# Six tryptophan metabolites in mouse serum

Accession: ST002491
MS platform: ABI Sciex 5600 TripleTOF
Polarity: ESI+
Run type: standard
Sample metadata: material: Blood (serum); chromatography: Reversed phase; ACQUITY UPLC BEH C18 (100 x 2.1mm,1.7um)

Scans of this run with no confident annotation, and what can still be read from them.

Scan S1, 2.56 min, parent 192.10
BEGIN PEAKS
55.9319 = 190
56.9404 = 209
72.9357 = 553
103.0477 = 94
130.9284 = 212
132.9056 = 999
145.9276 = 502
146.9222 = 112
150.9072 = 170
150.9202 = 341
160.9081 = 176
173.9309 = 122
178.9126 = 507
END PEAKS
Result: Likely inorganic or metal-containing ion. Estimated probability 0.80. The spectrum may be mixed.

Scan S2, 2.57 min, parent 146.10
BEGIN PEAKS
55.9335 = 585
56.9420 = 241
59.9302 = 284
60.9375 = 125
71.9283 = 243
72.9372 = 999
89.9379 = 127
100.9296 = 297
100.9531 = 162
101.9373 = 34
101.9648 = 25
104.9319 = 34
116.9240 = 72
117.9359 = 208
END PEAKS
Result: Likely inorganic or metal-containing ion. Estimated probability 0.80.

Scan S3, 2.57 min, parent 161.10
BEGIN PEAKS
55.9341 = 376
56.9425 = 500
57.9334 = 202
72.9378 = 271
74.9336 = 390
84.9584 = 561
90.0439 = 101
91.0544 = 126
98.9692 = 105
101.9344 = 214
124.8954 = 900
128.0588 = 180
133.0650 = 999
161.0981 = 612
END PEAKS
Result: Likely inorganic or metal-containing ion. Estimated probability 0.80.

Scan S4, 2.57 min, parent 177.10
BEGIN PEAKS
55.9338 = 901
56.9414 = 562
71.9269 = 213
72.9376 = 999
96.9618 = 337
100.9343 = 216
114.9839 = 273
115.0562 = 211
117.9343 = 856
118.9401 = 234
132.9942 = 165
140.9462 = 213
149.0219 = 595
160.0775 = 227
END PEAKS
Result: Likely inorganic or metal-containing ion. Estimated probability 0.80.

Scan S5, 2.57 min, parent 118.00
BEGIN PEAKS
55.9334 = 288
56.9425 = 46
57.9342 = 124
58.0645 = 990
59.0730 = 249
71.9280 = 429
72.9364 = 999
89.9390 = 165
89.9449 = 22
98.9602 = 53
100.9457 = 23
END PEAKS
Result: Likely inorganic or metal-containing ion. Estimated probability 0.80.

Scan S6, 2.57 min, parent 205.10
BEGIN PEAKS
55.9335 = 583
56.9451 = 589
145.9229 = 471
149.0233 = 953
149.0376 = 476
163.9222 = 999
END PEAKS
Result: Likely inorganic or metal-containing ion. A better scan would help confirm this. Estimated probability 0.78.

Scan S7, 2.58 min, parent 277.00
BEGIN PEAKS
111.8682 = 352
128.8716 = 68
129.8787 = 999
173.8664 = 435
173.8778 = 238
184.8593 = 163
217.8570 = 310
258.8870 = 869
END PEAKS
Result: Likely inorganic or metal-containing ion. Estimated probability 0.80.

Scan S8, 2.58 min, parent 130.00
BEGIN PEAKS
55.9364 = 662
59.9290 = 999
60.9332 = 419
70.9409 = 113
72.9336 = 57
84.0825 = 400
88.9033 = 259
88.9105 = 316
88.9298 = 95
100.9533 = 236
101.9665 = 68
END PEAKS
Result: Likely inorganic or metal-containing ion. Estimated probability 0.80.

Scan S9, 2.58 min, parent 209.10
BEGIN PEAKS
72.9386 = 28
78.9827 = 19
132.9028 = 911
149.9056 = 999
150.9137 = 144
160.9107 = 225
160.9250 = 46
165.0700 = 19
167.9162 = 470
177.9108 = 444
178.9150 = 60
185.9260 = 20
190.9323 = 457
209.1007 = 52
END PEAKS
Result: Likely inorganic or metal-containing ion. Estimated probability 0.80.

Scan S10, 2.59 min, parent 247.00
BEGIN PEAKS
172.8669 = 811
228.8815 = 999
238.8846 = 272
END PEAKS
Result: Likely inorganic or metal-containing ion. A better scan would help confirm this. Estimated probability 0.78.

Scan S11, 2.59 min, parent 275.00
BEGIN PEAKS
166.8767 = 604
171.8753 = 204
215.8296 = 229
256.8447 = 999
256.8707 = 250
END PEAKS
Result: Likely inorganic or metal-containing ion. A better scan would help confirm this. Estimated probability 0.78.

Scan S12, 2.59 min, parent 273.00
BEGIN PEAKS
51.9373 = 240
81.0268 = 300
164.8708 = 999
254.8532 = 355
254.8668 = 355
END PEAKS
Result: Likely inorganic or metal-containing ion. A better scan would help confirm this. Estimated probability 0.78.

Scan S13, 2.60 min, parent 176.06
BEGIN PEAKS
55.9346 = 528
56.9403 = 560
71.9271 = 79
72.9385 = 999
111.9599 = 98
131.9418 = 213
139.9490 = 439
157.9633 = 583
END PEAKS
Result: Likely inorganic or metal-containing ion. Estimated probability 0.80.

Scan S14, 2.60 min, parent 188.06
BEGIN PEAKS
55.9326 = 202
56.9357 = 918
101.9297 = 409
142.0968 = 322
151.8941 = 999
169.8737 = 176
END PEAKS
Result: Likely inorganic or metal-containing ion. A better scan would help confirm this. Estimated probability 0.78.

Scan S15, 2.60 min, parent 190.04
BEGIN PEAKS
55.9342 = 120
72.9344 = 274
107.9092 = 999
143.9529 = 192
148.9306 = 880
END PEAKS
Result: Likely inorganic or metal-containing ion. A better scan would help confirm this. Estimated probability 0.78.

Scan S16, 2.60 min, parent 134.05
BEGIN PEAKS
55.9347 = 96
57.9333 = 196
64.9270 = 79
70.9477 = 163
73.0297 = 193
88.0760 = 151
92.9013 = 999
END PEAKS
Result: Likely inorganic or metal-containing ion. A better scan would help confirm this. Estimated probability 0.78.

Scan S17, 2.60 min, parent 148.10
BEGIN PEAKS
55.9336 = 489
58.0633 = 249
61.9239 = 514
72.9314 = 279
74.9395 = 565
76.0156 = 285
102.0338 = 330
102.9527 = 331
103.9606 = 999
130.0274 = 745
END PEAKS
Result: Likely inorganic or metal-containing ion. A better scan would help confirm this. Estimated probability 0.78.

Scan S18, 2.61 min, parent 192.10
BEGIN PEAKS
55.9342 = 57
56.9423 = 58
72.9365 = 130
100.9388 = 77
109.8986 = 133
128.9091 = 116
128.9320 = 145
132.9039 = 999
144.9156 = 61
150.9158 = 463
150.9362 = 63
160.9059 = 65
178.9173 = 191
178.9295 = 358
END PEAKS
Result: Likely inorganic or metal-containing ion. Estimated probability 0.80.

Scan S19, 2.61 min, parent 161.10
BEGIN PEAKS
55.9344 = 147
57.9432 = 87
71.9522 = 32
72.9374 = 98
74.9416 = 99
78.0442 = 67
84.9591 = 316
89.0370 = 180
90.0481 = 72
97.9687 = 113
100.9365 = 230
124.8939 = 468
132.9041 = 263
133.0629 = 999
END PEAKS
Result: Likely inorganic or metal-containing ion. A better scan would help confirm this. Estimated probability 0.78.

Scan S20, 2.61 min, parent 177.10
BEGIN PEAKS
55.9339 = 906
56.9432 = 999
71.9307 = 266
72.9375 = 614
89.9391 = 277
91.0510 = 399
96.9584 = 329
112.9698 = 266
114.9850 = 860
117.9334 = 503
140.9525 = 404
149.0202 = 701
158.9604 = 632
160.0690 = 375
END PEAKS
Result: Likely inorganic or metal-containing ion. Estimated probability 0.80. The spectrum may be mixed.

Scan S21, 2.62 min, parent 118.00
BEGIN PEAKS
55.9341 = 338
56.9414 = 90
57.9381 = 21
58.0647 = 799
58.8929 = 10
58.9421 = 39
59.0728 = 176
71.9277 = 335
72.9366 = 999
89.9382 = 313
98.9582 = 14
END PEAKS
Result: Likely inorganic or metal-containing ion. Estimated probability 0.80.

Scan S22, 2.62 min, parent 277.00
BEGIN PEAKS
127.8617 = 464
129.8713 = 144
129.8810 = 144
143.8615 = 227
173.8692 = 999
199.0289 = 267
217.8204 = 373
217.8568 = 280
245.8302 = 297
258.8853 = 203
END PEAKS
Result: Likely inorganic or metal-containing ion. Estimated probability 0.80.

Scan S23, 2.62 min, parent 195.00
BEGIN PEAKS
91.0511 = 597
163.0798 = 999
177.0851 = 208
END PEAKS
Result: Likely inorganic or metal-containing ion. A better scan would help confirm this. Estimated probability 0.78.

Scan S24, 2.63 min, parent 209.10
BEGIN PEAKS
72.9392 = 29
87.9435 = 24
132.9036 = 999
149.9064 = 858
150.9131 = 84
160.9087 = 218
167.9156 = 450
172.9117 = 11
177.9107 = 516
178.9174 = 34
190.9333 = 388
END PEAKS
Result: Likely inorganic or metal-containing ion. Estimated probability 0.80.

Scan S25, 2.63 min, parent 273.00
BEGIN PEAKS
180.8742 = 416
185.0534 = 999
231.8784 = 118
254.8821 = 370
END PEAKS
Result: Likely inorganic or metal-containing ion. A better scan would help confirm this. Estimated probability 0.78.

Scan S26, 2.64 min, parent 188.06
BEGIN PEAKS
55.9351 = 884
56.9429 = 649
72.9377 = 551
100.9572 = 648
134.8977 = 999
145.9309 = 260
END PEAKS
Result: Likely inorganic or metal-containing ion. A better scan would help confirm this. Estimated probability 0.78.

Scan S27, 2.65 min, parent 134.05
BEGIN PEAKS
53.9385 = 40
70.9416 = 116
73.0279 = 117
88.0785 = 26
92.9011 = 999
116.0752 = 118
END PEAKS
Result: Likely inorganic or metal-containing ion. A better scan would help confirm this. Estimated probability 0.78.

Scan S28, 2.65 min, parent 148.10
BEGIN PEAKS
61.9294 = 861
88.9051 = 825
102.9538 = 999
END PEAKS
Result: Likely inorganic or metal-containing ion. A better scan would help confirm this. Estimated probability 0.78.

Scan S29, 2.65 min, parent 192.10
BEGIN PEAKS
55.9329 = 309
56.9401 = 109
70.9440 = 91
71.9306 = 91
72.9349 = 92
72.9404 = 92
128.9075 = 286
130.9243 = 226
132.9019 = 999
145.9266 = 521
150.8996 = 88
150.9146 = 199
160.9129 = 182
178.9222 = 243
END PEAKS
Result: Likely inorganic or metal-containing ion. Estimated probability 0.80.
